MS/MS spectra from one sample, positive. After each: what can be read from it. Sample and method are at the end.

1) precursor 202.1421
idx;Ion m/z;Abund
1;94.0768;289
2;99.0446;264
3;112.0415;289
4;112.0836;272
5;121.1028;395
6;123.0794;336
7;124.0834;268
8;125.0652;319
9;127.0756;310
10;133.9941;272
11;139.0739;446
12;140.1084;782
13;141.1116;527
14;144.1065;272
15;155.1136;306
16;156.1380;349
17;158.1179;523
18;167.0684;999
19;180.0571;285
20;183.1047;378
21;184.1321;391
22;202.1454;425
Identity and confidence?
Tentative composition C10H20NO3+. This scan alone may not settle the call. Some main peaks are unassigned, so the spectrum may be mixed. RT 2.3 min.

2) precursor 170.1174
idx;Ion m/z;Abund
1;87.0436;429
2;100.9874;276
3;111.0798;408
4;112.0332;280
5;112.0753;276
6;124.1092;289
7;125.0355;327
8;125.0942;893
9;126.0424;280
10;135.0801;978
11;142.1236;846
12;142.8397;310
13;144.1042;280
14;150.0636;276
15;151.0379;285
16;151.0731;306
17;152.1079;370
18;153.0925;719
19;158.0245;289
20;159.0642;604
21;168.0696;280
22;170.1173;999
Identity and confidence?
Likely formula C9H15NO2 ([M+H]+, ion C9H16NO2+). Some main peaks are unassigned, so the spectrum may be mixed. RT 2.7 min.

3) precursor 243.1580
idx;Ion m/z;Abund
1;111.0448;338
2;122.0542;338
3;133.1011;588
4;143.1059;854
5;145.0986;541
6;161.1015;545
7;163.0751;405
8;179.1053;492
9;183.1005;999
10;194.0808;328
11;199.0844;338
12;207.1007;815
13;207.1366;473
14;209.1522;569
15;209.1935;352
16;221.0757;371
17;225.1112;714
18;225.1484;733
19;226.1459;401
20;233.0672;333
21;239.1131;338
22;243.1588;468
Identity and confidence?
Tentative composition C13H23O4+. This scan alone may not settle the call. Some main peaks are unassigned, so the spectrum may be mixed. RT 3.0 min.

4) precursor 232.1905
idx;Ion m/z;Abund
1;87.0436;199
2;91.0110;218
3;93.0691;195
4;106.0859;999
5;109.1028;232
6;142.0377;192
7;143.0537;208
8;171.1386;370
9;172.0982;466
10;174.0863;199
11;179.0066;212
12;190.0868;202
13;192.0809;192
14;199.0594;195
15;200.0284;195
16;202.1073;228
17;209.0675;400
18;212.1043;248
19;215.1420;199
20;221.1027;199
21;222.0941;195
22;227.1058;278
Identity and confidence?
Tentative composition C12H26NO3+. Some main peaks are unassigned, so the spectrum may be mixed. RT 3.8 min.

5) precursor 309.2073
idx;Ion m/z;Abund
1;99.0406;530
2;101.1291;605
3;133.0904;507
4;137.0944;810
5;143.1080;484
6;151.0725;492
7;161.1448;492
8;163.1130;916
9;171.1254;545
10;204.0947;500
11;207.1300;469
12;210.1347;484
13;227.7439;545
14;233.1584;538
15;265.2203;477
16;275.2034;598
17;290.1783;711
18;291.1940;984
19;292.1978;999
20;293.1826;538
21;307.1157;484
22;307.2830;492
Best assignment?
Tentative composition C18H29O4+. Some main peaks are unassigned, so the spectrum may be mixed. RT 4.9 min.

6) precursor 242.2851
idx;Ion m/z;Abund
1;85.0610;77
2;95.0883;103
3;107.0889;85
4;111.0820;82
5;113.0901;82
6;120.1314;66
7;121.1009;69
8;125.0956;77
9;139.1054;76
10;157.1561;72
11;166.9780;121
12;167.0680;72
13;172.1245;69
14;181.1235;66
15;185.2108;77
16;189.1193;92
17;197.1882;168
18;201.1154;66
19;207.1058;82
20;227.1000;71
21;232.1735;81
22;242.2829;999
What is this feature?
Tentative composition C16H36N+. RT 5.8 min.

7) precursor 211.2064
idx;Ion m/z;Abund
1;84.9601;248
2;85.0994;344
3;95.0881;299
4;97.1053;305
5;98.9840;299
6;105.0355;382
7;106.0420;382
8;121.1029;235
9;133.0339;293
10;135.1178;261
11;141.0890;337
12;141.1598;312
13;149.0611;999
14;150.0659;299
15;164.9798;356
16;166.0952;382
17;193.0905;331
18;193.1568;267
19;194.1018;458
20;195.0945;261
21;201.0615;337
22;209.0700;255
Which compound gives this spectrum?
Tentative composition C14H27O+. This spectrum alone may not be enough to confirm it. Some main peaks are unassigned, so the spectrum may be mixed. RT 6.0 min.

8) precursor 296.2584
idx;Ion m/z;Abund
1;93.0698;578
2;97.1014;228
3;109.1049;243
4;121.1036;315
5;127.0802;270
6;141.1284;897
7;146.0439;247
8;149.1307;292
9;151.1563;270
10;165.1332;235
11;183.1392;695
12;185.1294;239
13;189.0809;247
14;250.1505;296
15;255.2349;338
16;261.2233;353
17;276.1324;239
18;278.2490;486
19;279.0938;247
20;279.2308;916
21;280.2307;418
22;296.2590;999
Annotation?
Ion formula C18H34NO2+; adduct and structure open. RT 6.0 min.

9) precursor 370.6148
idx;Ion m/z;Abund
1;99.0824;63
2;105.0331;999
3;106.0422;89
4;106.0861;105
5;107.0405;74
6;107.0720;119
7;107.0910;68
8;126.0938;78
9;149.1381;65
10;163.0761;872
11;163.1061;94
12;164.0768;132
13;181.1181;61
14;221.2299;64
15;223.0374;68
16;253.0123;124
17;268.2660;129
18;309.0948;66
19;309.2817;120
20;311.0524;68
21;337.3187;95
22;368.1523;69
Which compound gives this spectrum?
Small ions: 106.0861 C4H12NO2+. RT 6.3 min.

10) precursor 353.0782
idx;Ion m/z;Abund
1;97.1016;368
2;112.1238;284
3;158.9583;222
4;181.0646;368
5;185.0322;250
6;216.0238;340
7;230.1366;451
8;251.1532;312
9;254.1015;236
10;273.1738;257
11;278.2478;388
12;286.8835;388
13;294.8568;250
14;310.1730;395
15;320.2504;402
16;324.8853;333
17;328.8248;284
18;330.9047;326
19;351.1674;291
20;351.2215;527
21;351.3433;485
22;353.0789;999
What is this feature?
Tentative composition C18H18KO5+. This ion alone may not settle the call. Some main peaks are unassigned, so the spectrum may be mixed. RT 10.0 min.

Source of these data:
Source: Homo sapiens
Acquired on: maXis (Bruker Daltonics maXis series)
Preparation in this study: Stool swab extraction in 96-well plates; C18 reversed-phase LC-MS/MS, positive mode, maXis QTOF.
Material: human stool
Data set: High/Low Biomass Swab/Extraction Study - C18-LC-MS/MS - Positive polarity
Tags: HighBiomass, LowBiomass
MassIVE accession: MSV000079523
